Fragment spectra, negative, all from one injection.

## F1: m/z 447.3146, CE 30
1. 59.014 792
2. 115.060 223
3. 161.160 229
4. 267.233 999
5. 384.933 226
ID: Ranked ion formulas (unconfirmed): C24H47O5S- (57% of fragment height). The spectrum may be mixed. Observed at 4.7 min.

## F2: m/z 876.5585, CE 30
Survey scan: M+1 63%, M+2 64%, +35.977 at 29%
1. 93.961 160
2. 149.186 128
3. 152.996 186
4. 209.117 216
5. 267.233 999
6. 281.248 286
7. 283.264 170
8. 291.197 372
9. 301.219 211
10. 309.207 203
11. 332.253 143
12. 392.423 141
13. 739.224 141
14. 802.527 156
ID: Ion C45H83NO13P-, likely [M+HCOO]- of C44H82NO11P; structure open. Class: Glycerophospholipids. Estimated probability 0.71. Observed at 4.7 min.
Peaks: 152.996: C3H6O5P-; 267.233: C17H31O2-; 281.248: C18H33O2-; 283.264: C18H35O2-; 291.197: C18H27O3-; 309.207: C18H29O4-

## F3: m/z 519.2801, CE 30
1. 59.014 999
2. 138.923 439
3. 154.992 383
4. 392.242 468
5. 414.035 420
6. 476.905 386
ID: Best ion formula, uncertain: C25H43O11-. This ion alone may not settle the call. Much of the strong signal is not assigned to this ion. The spectrum may be mixed. Observed at 4.7 min.

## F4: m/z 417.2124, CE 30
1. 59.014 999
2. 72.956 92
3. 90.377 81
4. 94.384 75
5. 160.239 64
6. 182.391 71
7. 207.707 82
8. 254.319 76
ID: Best ion formula, uncertain: C20H33O9-. Estimated probability 0.66. The spectrum may be mixed. Observed at 4.7 min.
Peaks: 59.014: C2H3O2-

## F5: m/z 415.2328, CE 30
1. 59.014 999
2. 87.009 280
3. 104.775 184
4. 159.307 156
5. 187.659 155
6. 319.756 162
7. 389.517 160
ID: Best ion formula, uncertain: C21H35O8-. Estimated probability 0.73. The spectrum may be mixed. Observed at 4.7 min.
Peaks: 59.014: C2H3O2-; 87.009: C3H3O3-

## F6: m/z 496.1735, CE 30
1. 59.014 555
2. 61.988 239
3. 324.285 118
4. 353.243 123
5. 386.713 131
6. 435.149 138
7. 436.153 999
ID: Losses from the precursor: C2H4O2 to 436.153. Observed at 4.7 min.

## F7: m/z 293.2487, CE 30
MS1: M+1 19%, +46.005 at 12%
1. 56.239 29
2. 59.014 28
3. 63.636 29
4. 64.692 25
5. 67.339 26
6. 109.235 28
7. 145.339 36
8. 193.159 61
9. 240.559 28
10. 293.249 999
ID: Best ion formula, uncertain: C19H33O2-. Observed at 4.7 min.

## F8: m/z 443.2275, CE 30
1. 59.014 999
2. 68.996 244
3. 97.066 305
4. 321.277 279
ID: Best ion formula, uncertain: C22H35O9-. This ion alone may not settle the call. Estimated probability 0.54. The spectrum may be mixed. Observed at 4.7 min.
Peaks: 59.014: C2H3O2-; 97.066: C6H9O-

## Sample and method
Mass spectrometer: Thermo Orbitrap ID-X Tribrid
Sample: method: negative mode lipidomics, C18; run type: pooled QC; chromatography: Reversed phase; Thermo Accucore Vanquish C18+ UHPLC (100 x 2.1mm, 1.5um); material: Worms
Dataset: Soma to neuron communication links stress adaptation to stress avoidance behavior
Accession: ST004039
